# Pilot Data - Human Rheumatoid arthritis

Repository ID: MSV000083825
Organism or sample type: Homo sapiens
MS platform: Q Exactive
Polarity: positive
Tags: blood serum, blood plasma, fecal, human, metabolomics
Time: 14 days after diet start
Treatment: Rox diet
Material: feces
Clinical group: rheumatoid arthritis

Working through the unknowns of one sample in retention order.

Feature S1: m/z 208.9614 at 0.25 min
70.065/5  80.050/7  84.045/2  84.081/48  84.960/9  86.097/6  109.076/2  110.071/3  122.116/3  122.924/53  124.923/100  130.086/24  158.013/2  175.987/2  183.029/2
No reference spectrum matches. No confident formula.

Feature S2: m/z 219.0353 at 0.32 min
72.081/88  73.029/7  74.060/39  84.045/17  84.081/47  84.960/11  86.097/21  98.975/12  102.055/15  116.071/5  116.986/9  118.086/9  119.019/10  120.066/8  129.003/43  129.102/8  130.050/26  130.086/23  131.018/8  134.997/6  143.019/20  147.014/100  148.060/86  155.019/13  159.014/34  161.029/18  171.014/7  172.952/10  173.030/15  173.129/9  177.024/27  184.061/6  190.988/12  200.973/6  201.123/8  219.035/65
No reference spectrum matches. No confident formula. Precursor loses C2H2O to 177.024, CH2O2 to 173.030, C2H4O2 to 159.014, CH2O2 + H2O to 155.019. Low-mass fragments fit 148.060 C5H10NO4+.

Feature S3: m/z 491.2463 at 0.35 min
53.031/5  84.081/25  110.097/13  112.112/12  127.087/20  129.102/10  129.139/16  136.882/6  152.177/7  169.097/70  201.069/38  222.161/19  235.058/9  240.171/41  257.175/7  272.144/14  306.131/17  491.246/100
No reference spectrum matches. No confident formula. Low-mass fragments fit 169.097 C8H13N2O2+, 129.139 C7H17N2+, 129.102 C6H13N2O+, 127.087 C6H11N2O+, 112.112 C7H14N+, 110.097 C7H12N+, 84.081 C5H10N+. Possible markers: 84.081 (lysine or pipecolate immonium).

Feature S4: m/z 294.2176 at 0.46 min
70.065/9(C4H8N+)  72.081/70(C4H10N+)  74.060/4(C3H8NO+)  84.045/10(C4H6NO+)  84.081/100(C5H10N+)  86.097/28(C5H12N+)  88.040/8(C3H6NO2+)  101.108/5(C5H13N2+)  104.053/4  110.071/7(C5H8N3+)  112.112/8(C7H14N+)  120.081/26(C8H10N+)  127.039/5  128.107/4  129.102/47(C6H13N2O+)  130.050/4  130.086/18(C6H12NO2+)  132.102/13(C6H14NO2+)  144.101/6(C7H14NO2+)  147.077/8  147.113/20(C6H15N2O2+)  149.060/10(C9H9O2+)  206.118/96(C12H16NO2+ loss of C4H12N2)  210.112/6  212.128/6  220.133/9(C13H18NO2+ loss of C3H10N2)  223.145/9(C12H19N2O2+ loss of C4H9N)  230.139/33  248.113/4  248.149/11  258.134/30  276.145/49  276.173/6  277.159/4  277.192/49(C16H25N2O2+ loss of NH3)  294.218/77(precursor)
C16H28N3O2+; most likely C16H27N3O2 as [M+H]+. No structure assigned. This scan alone may not settle the call. (p = 0.86).
Possible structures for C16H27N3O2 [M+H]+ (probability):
  NCCCCNCCCNC(=O)CCc1ccc(O)cc1 (in silico), p=15%
  NCCCNCCCCNC(=O)CCc1ccc(O)cc1 (in silico), p=4%
  not listed, p=81%

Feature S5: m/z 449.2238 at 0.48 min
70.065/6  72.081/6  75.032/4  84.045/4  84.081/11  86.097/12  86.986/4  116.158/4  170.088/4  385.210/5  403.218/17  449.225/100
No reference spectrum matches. Formula candidates: C18H33N4O9+ (63% of fragment height). Precursor loses CH2O2 to 403.218. Low-mass fragments fit 86.097 C5H12N+, 84.081 C5H10N+, 84.045 C4H6NO+, 72.081 C4H10N+, 70.065 C4H8N+. Possible markers: 86.097 (leucine or isoleucine immonium), 84.081 (lysine or pipecolate immonium), 84.045 (glutamate or glutamine fragment).

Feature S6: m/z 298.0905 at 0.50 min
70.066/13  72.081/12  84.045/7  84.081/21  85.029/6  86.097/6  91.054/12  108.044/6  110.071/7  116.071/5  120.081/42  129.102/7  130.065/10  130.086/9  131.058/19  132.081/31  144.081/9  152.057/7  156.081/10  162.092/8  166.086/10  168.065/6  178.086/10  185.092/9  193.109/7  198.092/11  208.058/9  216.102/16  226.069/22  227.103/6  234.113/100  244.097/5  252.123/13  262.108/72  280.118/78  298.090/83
Ion formula probably C11H17NNaO7+. Another ion of the same compound would help confirm this.

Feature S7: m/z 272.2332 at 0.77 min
72.081/5(C4H10N+)  74.930/5  77.948/4  86.060/7(C4H8NO+)  100.076/7(C5H10NO+)  114.091/95(C6H12NO+)  116.071/6(C5H10NO2+)  128.107/33(C7H14NO+)  142.122/11(C8H16NO+)  154.904/4  161.861/4  194.801/5  211.837/4  272.233/100(precursor)
C14H30N3O2+; most likely C14H29N3O2 as [M+H]+. No structure assigned. (p = 0.73)

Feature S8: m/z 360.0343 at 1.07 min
72.081/3  86.096/13  129.102/3  193.982/5(C5H5N3NaS2+)  199.180/4  211.008/4  239.040/30(C7H12N4NaS2+)  281.062/100(C8H14N6NaS2+ loss of HNO2S)  310.238/3  360.033/5(precursor)
[M+Na]+ of C8H15N7O2S3; probably famotidine, NC(N)=Nc1nc(CSCCC(N)=NS(N)(=O)=O)cs1 or a near isomer. (p = 0.87).
Possible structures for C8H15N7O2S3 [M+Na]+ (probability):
  famotidine, NC(N)=Nc1nc(CSCCC(N)=NS(N)(=O)=O)cs1, p=40%
  not listed, p=60%

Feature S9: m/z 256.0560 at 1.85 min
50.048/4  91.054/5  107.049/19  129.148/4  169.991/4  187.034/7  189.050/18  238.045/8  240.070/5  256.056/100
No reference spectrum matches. Formula candidates: C9H10N3O6+ (56% of fragment height); C12H15ClNOS+ (67% of fragment height). If right, neutral C9H9N3O6, [M+H]+. Assuming C9H10N3O6+: assigned ions: 238.045 C9H8N3O5+, 189.050 C6H9N2O5+, 107.049 C7H7O+, 91.054 C7H7+. Precursor loses H2O to 238.045.

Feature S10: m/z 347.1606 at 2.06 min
70.065/5(C4H8N+)  72.081/5(C4H10N+)  74.061/3(C3H8NO+)  76.099/3  84.045/3(C4H6NO+)  84.081/4(C5H10N+)  86.097/12(C5H12N+)  120.081/3(C8H10N+)  129.103/5(C6H13N2O+)  193.901/3  284.100/5  285.159/5(C17H21N2O2+ loss of CH2O3)  287.140/7(C16H19N2O3+ loss of C2H4O2)  329.150/74(C18H21N2O4+ loss of H2O)  333.733/3  347.160/100(precursor)
Ion formula probably C18H23N2O5+. (p = 0.63)

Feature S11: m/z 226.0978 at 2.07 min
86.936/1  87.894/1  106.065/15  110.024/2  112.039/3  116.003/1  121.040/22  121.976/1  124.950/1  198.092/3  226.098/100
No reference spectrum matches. Formula candidates: C13H12N3O+ (54% of fragment height). Low-mass fragments fit 106.065 C7H8N+.

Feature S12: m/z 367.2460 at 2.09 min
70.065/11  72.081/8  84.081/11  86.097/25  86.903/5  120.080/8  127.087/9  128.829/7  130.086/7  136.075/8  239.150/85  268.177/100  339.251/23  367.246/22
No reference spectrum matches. No confident formula. Precursor loses CO to 339.251. Low-mass fragments fit 136.075 C8H10NO+, 130.086 C6H12NO2+, 127.087 C6H11N2O+, 86.097 C5H12N+, 84.081 C5H10N+, 72.081 C4H10N+, 70.065 C4H8N+. Possible markers: 86.097 (leucine or isoleucine immonium).

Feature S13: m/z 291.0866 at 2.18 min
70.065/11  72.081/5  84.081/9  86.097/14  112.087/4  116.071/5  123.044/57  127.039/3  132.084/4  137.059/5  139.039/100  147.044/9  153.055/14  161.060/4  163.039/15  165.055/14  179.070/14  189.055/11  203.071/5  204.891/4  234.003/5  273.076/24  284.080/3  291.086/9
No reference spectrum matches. Formula candidates: C13H17ClN2NaO2+ (88% of fragment height). Precursor loses H2O to 273.076. Low-mass fragments fit 153.055 C8H9O3+, 139.039 C7H7O3+, 123.044 C7H7O2+, 86.097 C5H12N+, 84.081 C5H10N+, 72.081 C4H10N+, 70.065 C4H8N+.

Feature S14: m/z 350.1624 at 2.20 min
69.070/9(C5H9+)  70.065/20(C4H8N+)  72.081/13(C4H10N+)  84.081/13(C5H10N+)  86.096/37(C5H12N+)  87.055/7(C3H7N2O+)  114.091/51(C6H12NO+)  116.071/20(C5H10NO2+)  117.866/6  120.080/8(C8H10N+)  128.143/21(C8H18N+)  129.102/7(C6H13N2O+)  143.082/9(C6H11N2O2+)  172.133/19(C9H18NO2+)  179.037/17(C9H8ClN2+)  206.117/30(C12H16NO2+)  207.113/8(C11H15N2O2+)  247.100/100(C14H16ClN2+)  260.187/6  292.157/9(C16H23ClN3+ loss of C2H2O2)  314.178/6  350.163/82(precursor)
C18H25ClN3O2+; most likely C18H24ClN3O2 as [M+H]+. No structure assigned. (p = 0.88).
Possible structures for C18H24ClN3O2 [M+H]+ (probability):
  CCN(CCCC(C)Nc1ccnc2cccc(Cl)c12)CC(=O)O (in silico), p=8%
  CC(=O)OCCNCCCC(C)Nc1ccnc2cc(Cl)ccc12 (in silico), p=6%
  CCN(CCCC(C)Nc1ccnc2cc(Cl)ccc12)CC(=O)O (in silico), p=4%
  not listed, p=82%

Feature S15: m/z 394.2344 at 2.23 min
70.065/6(C4H8N+)  72.081/37(C4H10N+)  84.081/3  86.097/100(C5H12N+)  116.070/3  120.081/12(C8H10N+)  129.102/3  136.076/6(C8H10NO+)  165.055/3  182.081/8(C9H12NO3+)  185.165/70(C10H21N2O+)  213.160/32(C11H21N2O2+)  233.165/6(C14H21N2O+)  281.147/3  303.001/2
Tentatively Leu-Val-Tyr, CC(C)CC(N)C(=O)NC(C(=O)NC(Cc1ccc(O)cc1)C(=O)O)C(C)C or a related isomer (C20H31N3O5, [M+H]+). Class: Polypeptides. (p = 0.52).
Possible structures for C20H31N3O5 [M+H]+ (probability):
  Leu-Val-Tyr, CC(C)CC(N)C(=O)NC(C(=O)NC(Cc1ccc(O)cc1)C(=O)O)C(C)C, p=41%
  Ile-Val-Tyr, CCC(C)C(N)C(=O)NC(C(=O)NC(Cc1ccc(O)cc1)C(=O)O)C(C)C, p=12%
  not listed, p=47%

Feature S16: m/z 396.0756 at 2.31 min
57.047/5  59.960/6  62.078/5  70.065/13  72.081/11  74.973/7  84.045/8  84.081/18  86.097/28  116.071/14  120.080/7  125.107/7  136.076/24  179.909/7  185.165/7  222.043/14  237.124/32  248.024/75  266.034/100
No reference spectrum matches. No confident formula. Low-mass fragments fit 136.076 C8H10NO+, 125.107 C7H13N2+, 120.080 C8H10N+, 116.071 C5H10NO2+, 86.097 C5H12N+, 84.081 C5H10N+, 84.045 C4H6NO+, 72.081 C4H10N+, 70.065 C4H8N+. Possible markers: 136.076 (tyrosine immonium), 86.097 (leucine or isoleucine immonium), 84.081 (lysine or pipecolate immonium).
